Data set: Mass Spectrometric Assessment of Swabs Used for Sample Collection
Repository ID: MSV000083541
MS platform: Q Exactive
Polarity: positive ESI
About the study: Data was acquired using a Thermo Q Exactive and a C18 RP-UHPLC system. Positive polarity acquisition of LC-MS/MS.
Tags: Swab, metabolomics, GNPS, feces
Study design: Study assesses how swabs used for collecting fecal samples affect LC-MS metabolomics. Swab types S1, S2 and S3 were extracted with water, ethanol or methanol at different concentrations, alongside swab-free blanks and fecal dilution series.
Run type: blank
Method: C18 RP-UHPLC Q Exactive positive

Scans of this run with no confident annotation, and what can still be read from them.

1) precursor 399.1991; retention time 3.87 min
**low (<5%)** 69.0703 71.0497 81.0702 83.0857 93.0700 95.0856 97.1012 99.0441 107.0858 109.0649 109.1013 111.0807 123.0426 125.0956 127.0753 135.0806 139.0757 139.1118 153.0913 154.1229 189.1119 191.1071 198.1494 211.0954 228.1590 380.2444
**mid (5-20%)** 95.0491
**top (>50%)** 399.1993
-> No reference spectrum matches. Formula: undetermined. By mass alone: 154.1229 C9H16NO+, 139.1118 C9H15O+, 135.0806 C9H11O+, 127.0753 C7H11O2+, 111.0807 C7H11O+, 109.1013 C8H13+, 109.0649 C7H9O+, 107.0858 C8H11+, 99.0441 C5H7O2+, 97.1012 C7H13+, 95.0856 C7H11+, 95.0491 C6H7O+, 93.0700 C7H9+, 83.0857 C6H11+, 81.0702 C6H9+, 71.0497 C4H7O+, 69.0703 C5H9+.

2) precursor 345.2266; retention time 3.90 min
**low (<5%)** 55.0183 [C3H3O+] 69.0339 83.0491 [C5H7O+] 84.0891 91.0542 [C7H7+] 95.0856 [C7H11+] 191.0709 199.1327 313.1080
**mid (5-20%)** 60.0448 67.0546 [C5H7+] 81.0701 [C6H9+] 93.0699 [C7H9+] 143.1068 [C8H15O2+] 345.2301 [precursor]
**high (20-50%)** 69.0702 [C5H9+] 79.0544 [C6H7+] 97.1012 [C7H13+] 107.0856 [C8H11+] 111.0805 [C7H11O+] 125.0962 [C8H13O+] 129.0910 [C7H13O2+] 217.1435 [C11H21O4+]
**top (>50%)** 55.0547 [C4H7+] 83.0857 [C6H11+]
-> Best ion formula, uncertain: C18H33O6+.

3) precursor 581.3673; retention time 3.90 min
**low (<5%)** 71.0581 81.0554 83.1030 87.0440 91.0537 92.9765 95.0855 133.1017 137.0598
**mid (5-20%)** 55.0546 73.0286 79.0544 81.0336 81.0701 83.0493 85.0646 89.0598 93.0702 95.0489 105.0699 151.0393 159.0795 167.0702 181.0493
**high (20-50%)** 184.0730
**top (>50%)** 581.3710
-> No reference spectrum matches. Formula candidates: C32H53O9+ 0.81. If C32H53O9+: fragment formulas: 181.0493 C9H9O4+, 167.0702 C9H11O3+, 151.0393 C8H7O3+, 137.0598 C8H9O2+, 133.1017 C10H13+, 105.0699 C8H9+, 95.0855 C7H11+, 95.0489 C6H7O+, 93.0702 C7H9+, 91.0537 C7H7+, 87.0440 C4H7O2+, 85.0646 C5H9O+, 83.0493 C5H7O+, 81.0701 C6H9+, 81.0336 C5H5O+, 79.0544 C6H7+, 73.0286 C3H5O2+, 55.0546 C4H7+.

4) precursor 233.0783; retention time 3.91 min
**low (<5%)** 81.0700 [C6H9+] 93.0699 [C7H9+] 95.0491 [C6H7O+] 107.0857 [C8H11+] 119.0854 [C9H11+] 135.0804 [C9H11O+] 145.0648 [C10H9O+] 147.0801 [C10H11O+] 157.1011 159.0807 [C11H11O+] 161.0963 163.1118 173.0959 191.1433 197.1326 215.0711
**mid (5-20%)** 95.0856 [C7H11+] 105.0700 [C8H9+] 131.0856 [C10H11+] 133.1013 145.1013 147.1170 159.1170 173.1322 175.1116 187.1480 215.1427
**top (>50%)** 233.0787 [precursor]
-> Best ion formula, uncertain: C11H14NaO4+. Estimated probability 0.59.

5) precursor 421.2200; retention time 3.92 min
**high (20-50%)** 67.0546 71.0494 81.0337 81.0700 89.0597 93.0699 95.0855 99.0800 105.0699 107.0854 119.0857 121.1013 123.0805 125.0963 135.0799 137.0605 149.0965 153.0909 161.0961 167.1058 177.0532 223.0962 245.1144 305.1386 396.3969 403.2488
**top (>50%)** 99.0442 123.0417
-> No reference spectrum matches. Formula: undetermined. By mass alone: 149.0965 C10H13O+, 137.0605 C8H9O2+, 125.0963 C8H13O+, 123.0805 C8H11O+, 121.1013 C9H13+, 119.0857 C9H11+, 107.0854 C8H11+, 105.0699 C8H9+, 99.0442 C5H7O2+, 95.0855 C7H11+, 93.0699 C7H9+, 89.0597 C4H9O2+, 81.0700 C6H9+, 81.0337 C5H5O+, 71.0494 C4H7O+, 67.0546 C5H7+. Often a marker: 89.0597 (polyethylene glycol unit); isomers are possible.

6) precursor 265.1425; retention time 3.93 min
**low (<5%)** 81.0700 93.0698 95.0491 99.0804 105.0699 107.0856 119.0853 123.0803 131.0856 135.0801 137.0958 145.1009 147.0805 159.1165 173.0595 187.1116 205.1225
**mid (5-20%)** 71.0857 73.0286 89.0595 95.0855 99.0440 149.0960 161.0961 207.1014 247.1330 247.1686
**top (>50%)** 265.1411
-> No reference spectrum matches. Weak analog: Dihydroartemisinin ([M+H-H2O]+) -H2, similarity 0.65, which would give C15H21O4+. Formula candidates: C15H21O4+ 0.86. If C15H21O4+: assigned ions: 247.1330 C15H19O3+, 207.1014 C12H15O3+, 205.1225 C13H17O2+, 187.1116 C13H15O+, 161.0961 C11H13O+, 159.1165 C12H15+, 149.0960 C10H13O+, 147.0805 C10H11O+, 145.1009 C11H13+, 137.0958 C9H13O+, 135.0801 C9H11O+, 131.0856 C10H11+, 123.0803 C8H11O+, 119.0853 C9H11+, 107.0856 C8H11+, 105.0699 C8H9+, 99.0804 C6H11O+, 99.0440 C5H7O2+, 95.0855 C7H11+, 95.0491 C6H7O+, 93.0698 C7H9+, 81.0700 C6H9+, 73.0286 C3H5O2+, 71.0857 C5H11+. Losses from the precursor: H2O to 247.1330, C2H4O2 to 205.1225, C6H10O4 to 119.0853.

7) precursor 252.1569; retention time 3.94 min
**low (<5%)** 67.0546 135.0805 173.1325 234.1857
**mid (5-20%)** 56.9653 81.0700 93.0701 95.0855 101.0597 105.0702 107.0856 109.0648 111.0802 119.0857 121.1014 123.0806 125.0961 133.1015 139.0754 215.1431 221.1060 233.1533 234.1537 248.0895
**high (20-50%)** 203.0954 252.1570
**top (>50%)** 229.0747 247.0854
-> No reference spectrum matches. Formula: undetermined. By mass alone: 125.0961 C8H13O+, 101.0597 C5H9O2+, 95.0855 C7H11+, 81.0700 C6H9+.

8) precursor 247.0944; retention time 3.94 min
**low (<5%)** 81.0702 [C6H9+] 95.0854 [C7H11+] 99.0441 [C5H7O2+] 105.0702 [C8H9+] 107.0856 [C8H11+] 109.0651 [C7H9O+] 117.0703 [C9H9+] 123.0801 [C8H11O+] 133.1015 [C10H13+] 143.0859 [C11H11+] 147.0805 [C10H11O+] 187.1485 205.1223 217.0869
**mid (5-20%)** 93.0700 [C7H9+] 119.0857 [C9H11+] 124.0868 131.0858 [C10H11+] 145.1016 [C11H13+] 159.0806 [C11H11O+] 159.1171 161.0968 [C11H13O+] 187.0759 [C12H11O2+] 187.1120 201.1279 229.0737 229.1220
**top (>50%)** 247.0943 [precursor]
-> Best ion formula, uncertain: C12H16NaO4+. A better scan would help confirm this. Estimated probability 0.74.

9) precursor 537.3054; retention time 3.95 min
**low (<5%)** 81.0339 107.0854 121.1013 157.1013 161.1327
**mid (5-20%)** 81.0702 [C6H9+] 89.0598 [C4H9O2+] 133.0859 [C6H13O3+] 358.2458
**top (>50%)** 357.2428 [C23H33O3+]
-> Likely formula C29H44O9 ([M+H]+, ion C29H45O9+). Estimated probability 0.85.
Candidates for C29H44O9 [M+H]+, with the chance of each: 50% Actodigin, CC12CCC(OC3OC(CO)C(O)C(O)C3O)CC1CCC1C2CCC2(C)C(C3=CCOC3=O)CCC12O | 19% CC12CCC(OCC3OC(O)C(O)C(O)C3O)CC1CCC1C2CCC2(C)C(C3=CC(=O)OC3)CCC12O | 7% Desglucouzarin, CC12CCC(OC3OC(CO)C(O)C(O)C3O)CC1CCC1C2CCC2(C)C(C3=CC(=O)OC3)CCC12O | 24% not listed

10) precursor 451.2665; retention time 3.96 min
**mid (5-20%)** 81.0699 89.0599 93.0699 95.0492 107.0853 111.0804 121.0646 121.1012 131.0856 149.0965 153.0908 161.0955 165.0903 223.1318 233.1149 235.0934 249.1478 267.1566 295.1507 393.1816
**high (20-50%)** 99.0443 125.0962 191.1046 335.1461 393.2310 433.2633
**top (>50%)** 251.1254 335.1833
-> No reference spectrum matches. Formula: undetermined. By mass alone: 149.0965 C10H13O+, 131.0856 C10H11+, 125.0962 C8H13O+, 121.1012 C9H13+, 111.0804 C7H11O+, 107.0853 C8H11+, 99.0443 C5H7O2+, 95.0492 C6H7O+, 93.0699 C7H9+, 89.0599 C4H9O2+, 81.0699 C6H9+.

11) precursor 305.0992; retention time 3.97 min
**low (<5%)** 81.0701 [C6H9+] 95.0493 [C6H7O+] 95.0857 [C7H11+] 97.0647 [C6H9O+] 99.0440 [C5H7O2+] 105.0699 [C8H9+] 109.0650 [C7H9O+] 119.0855 [C9H11+] 121.1009 [C9H13+] 123.0806 [C8H11O+] 133.1012 [C10H13+] 137.0962 [C9H13O+] 147.0806 [C10H11O+] 147.1169 [C11H15+] 149.0965 [C10H13O+] 163.1122 [C11H15O+] 165.0910 [C10H13O2+] 167.1079 177.0909 [C11H13O2+] 205.1226 245.1163
**mid (5-20%)** 107.0856 [C8H11+] 135.0806 [C9H11O+] 161.0967 [C11H13O+] 182.1178 287.1641 288.1604
**top (>50%)** 305.0993 [precursor]
-> Best ion formula, uncertain: C14H18NaO6+. This spectrum alone may not be enough to confirm it. Estimated probability 0.62.

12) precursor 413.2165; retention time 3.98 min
**mid (5-20%)** 55.0548 [C4H7+] 67.0546 [C5H7+] 69.0337 [C4H5O+] 93.0699 [C7H9+] 105.0700 [C8H9+] 109.0651 [C7H9O+] 109.1013 [C8H13+] 119.0854 [C9H11+] 133.1012 [C10H13+] 135.0803 [C9H11O+] 141.0909 [C8H13O2+] 153.0910 [C9H13O2+] 165.0906 [C10H13O2+] 225.1131 [C12H17O4+]
**high (20-50%)** 79.0544 [C6H7+] 83.0856 [C6H11+] 97.1013 [C7H13+] 107.0856 [C8H11+] 189.1129 [C9H17O4+] 227.1280 [C12H19O4+] 367.1799 396.2737 413.2223
**top (>50%)** 81.0701 [C6H9+] 95.0856 [C7H11+] 123.0805 [C8H11O+] 125.0961 [C8H13O+] 151.0754 [C9H11O2+]
-> Best ion formula, uncertain: C21H33O8+. Estimated probability 0.81.

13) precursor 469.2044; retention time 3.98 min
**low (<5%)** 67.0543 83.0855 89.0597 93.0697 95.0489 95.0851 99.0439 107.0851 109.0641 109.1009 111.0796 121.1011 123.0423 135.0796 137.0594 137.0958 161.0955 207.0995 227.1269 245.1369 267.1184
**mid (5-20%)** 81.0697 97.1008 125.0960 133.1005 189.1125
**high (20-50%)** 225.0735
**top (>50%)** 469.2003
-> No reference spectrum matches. Formula: undetermined. By mass alone: 133.1005 C10H13+, 125.0960 C8H13O+, 121.1011 C9H13+, 109.1009 C8H13+, 107.0851 C8H11+, 99.0439 C5H7O2+, 97.1008 C7H13+, 95.0851 C7H11+, 93.0697 C7H9+, 89.0597 C4H9O2+, 83.0855 C6H11+, 81.0697 C6H9+, 67.0543 C5H7+.

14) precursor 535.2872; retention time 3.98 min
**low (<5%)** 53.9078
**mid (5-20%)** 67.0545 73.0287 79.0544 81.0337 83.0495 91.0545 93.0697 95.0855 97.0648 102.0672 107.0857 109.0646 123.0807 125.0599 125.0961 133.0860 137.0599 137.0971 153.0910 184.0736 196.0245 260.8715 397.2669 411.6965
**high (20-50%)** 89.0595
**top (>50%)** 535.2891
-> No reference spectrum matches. Formula candidates: C27H44NaO9+ 0.10. By mass alone: 133.0860 C6H13O3+, 125.0961 C8H13O+, 125.0599 C7H9O2+, 123.0807 C8H11O+, 107.0857 C8H11+, 97.0648 C6H9O+, 95.0855 C7H11+, 93.0697 C7H9+, 91.0545 C7H7+, 89.0595 C4H9O2+, 83.0495 C5H7O+, 81.0337 C5H5O+, 79.0544 C6H7+, 73.0287 C3H5O2+, 67.0545 C5H7+. Often a marker: 133.0860 (polyethylene glycol unit), 91.0545 (benzyl or tropylium), 89.0595 (polyethylene glycol unit); isomers are possible.

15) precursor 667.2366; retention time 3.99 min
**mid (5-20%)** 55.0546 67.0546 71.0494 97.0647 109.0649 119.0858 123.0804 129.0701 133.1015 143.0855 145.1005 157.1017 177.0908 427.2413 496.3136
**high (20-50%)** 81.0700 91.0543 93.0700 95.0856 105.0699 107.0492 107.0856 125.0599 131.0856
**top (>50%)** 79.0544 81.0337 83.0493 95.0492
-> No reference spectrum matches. Formula candidates: C35H39O13+ 0.49; C28H44O16P+ 0.21. By mass alone: 157.1017 C12H13+, 143.0855 C11H11+, 133.1015 C10H13+, 131.0856 C10H11+, 129.0701 C10H9+, 125.0599 C7H9O2+, 123.0804 C8H11O+, 119.0858 C9H11+, 109.0649 C7H9O+, 107.0856 C8H11+, 107.0492 C7H7O+, 105.0699 C8H9+, 97.0647 C6H9O+, 95.0856 C7H11+, 95.0492 C6H7O+, 93.0700 C7H9+, 91.0543 C7H7+, 83.0493 C5H7O+, 81.0700 C6H9+, 81.0337 C5H5O+, 79.0544 C6H7+, 71.0494 C4H7O+, 67.0546 C5H7+, 55.0546 C4H7+. Often a marker: 91.0543 (benzyl or tropylium); isomers are possible.

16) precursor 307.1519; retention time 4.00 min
**mid (5-20%)** 81.0701 [C6H9+] 83.0494 [C5H7O+] 85.0650 [C5H9O+] 93.0700 [C7H9+] 95.0492 [C6H7O+] 95.0856 [C7H11+] 99.0441 [C5H7O2+] 105.0697 [C8H9+] 107.0855 [C8H11+] 111.0806 [C7H11O+] 119.0856 [C9H11+] 121.0648 [C8H9O+] 123.0806 [C8H11O+] 135.0804 [C9H11O+] 137.0962 [C9H13O+] 145.1013 [C11H13+] 149.0962 [C10H13O+] 151.0751 [C9H11O2+] 161.0959 [C11H13O+] 163.1115 [C11H15O+] 165.0911 [C10H13O2+] 263.1613 [C14H24NaO3+] 271.1688 289.1433 290.2118
**high (20-50%)** 185.1365 289.1800
**top (>50%)** 307.1513 [precursor]
-> The ion is C15H24NaO5+. This ion alone may not settle the call. Estimated probability 0.96.

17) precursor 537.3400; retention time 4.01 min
**high (20-50%)** 79.0544 81.0702 83.0494 83.0857 93.0698 95.0491 95.0859 97.0648 107.0855 109.0649 109.1016 111.0802 112.8477 119.0857 123.0801 131.0854 143.1057 145.1010 149.0966 161.0959 163.0745 163.1121
**top (>50%)** 89.0598 181.0494
-> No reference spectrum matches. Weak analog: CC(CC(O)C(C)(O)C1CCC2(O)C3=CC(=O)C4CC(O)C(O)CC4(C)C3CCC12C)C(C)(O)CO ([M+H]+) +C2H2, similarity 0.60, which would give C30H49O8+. Formula candidates: C30H49O8+ 0.16; C28H50NaO8+ 0.15. By mass alone: 163.1121 C11H15O+, 149.0966 C10H13O+, 145.1010 C11H13+, 131.0854 C10H11+, 119.0857 C9H11+, 109.1016 C8H13+, 109.0649 C7H9O+, 107.0855 C8H11+, 97.0648 C6H9O+, 95.0859 C7H11+, 95.0491 C6H7O+, 93.0698 C7H9+, 89.0598 C4H9O2+, 83.0857 C6H11+, 83.0494 C5H7O+, 81.0702 C6H9+, 79.0544 C6H7+. Often a marker: 89.0598 (polyethylene glycol unit); isomers are possible.

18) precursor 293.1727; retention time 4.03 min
**mid (5-20%)** 71.0494 [C4H7O+] 81.0700 [C6H9+] 93.0699 [C7H9+] 95.0493 [C6H7O+] 95.0855 [C7H11+] 99.0439 [C5H7O2+] 99.0805 [C6H11O+] 105.0696 [C8H9+] 107.0855 [C8H11+] 109.0651 [C7H9O+] 109.1012 [C8H13+] 119.0856 [C9H11+] 123.0805 [C8H11O+] 125.0962 [C8H13O+] 127.1119 [C8H15O+] 133.1010 [C10H13+] 135.0805 [C9H11O+] 137.0961 [C9H13O+] 145.1012 [C11H13+] 147.1172 [C11H15+] 149.0960 [C10H13O+] 151.1120 [C10H15O+] 155.1068 [C9H15O2+] 163.1119 [C11H15O+] 189.1271 [C13H17O+] 275.1647 275.2010
**top (>50%)** 293.1724 [precursor]
-> Best ion formula, uncertain: C15H26NaO4+. This ion alone may not settle the call. Estimated probability 0.74.

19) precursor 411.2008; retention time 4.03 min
**mid (5-20%)** 55.0547 [C4H7+] 67.0546 [C5H7+] 79.0546 [C6H7+] 83.0856 [C6H11+] 105.0699 [C8H9+] 107.0855 [C8H11+] 121.0648 [C8H9O+] 131.0858 [C10H11+] 135.0804 [C9H11O+] 141.0911 [C8H13O2+] 149.0961 [C10H13O+] 153.0906 [C9H13O2+] 187.0962 [C9H15O4+] 189.1120 [C9H17O4+] 239.1756 241.1077 [C12H17O5+] 351.1420
**high (20-50%)** 81.0700 [C6H9+] 93.0699 [C7H9+] 95.0856 [C7H11+] 97.1012 [C7H13+] 111.0804 [C7H11O+] 123.0806 [C8H11O+] 125.0962 [C8H13O+] 167.0706 [C9H11O3+] 227.1273 [C12H19O4+] 411.1984 [precursor]
**top (>50%)** 139.0755 [C8H11O2+]
-> Best ion formula, uncertain: C21H31O8+. Estimated probability 0.81.
